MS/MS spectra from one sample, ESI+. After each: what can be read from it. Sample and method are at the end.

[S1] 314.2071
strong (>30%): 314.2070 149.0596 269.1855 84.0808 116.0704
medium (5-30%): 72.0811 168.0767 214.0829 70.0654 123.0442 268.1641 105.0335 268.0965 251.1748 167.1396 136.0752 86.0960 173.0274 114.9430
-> Ion formula probably C15H28N3O4+. Estimated probability 0.53. Retention time: 0.8 min.
Chance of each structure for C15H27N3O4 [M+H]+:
- Val-Val-Pro, CC(C)C(N)C(=O)NC(C(=O)N1CCCC1C(=O)O)C(C)C, p=41%
- none of these, p=59%
Fragment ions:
- 70.0654 = C4H8N+
- 72.0811 = C4H10N+
- 84.0808 = C5H10N+
- 86.0960 = C5H12N+
- 105.0335 = C7H5O+
- 116.0704 = C5H10NO2+ (C10H18N2O2 lost)
- 123.0442 = C7H7O2+ (C8H21N3O2 lost)
- 136.0752 = C8H10NO+ (C7H18N2O3 lost)
- 149.0596 = C9H9O2+ (C6H19N3O2 lost)
- 168.0767 = C7H10N3O2+ (C8H18O2 lost)
- 214.0829 = C8H12N3O4+ (C7H16 lost)
- 251.1748 = C14H23N2O2+ (CH5NO2 lost)
- 269.1855 = C14H25N2O3+ (CH3NO lost)
- 314.2070 = precursor

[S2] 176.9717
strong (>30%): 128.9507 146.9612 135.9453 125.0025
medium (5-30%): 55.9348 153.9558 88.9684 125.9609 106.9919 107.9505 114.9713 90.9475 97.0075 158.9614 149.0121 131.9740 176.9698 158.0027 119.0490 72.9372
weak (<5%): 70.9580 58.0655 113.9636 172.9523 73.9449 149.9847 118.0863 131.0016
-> Reads as inorganic or metal-containing ion. Estimated probability 0.80. Retention time: 0.9 min.

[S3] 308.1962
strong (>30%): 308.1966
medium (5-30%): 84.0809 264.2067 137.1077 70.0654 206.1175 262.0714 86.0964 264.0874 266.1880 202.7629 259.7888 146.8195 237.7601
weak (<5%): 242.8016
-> Ion formula probably C16H26N3O3+. Estimated probability 0.75. Retention time: 0.9 min.
Fragment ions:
- 70.0654 = C4H8N+
- 84.0809 = C5H10N+
- 86.0964 = C5H12N+
- 137.1077 = C8H13N2+ (C8H13NO3 lost)
- 206.1175 = C12H16NO2+ (C4H10N2O lost)
- 264.2067 = C15H26N3O+ (CO2 lost)
- 308.1966 = precursor

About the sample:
Source: Mus musculus
Instrument: Q Exactive
Preparation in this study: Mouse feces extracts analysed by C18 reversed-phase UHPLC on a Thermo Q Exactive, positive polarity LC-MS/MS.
Run details: genotype: Fpr1 knockout; medium: normal chow diet; material: feces
Data set: SEED - Fpr1
Repository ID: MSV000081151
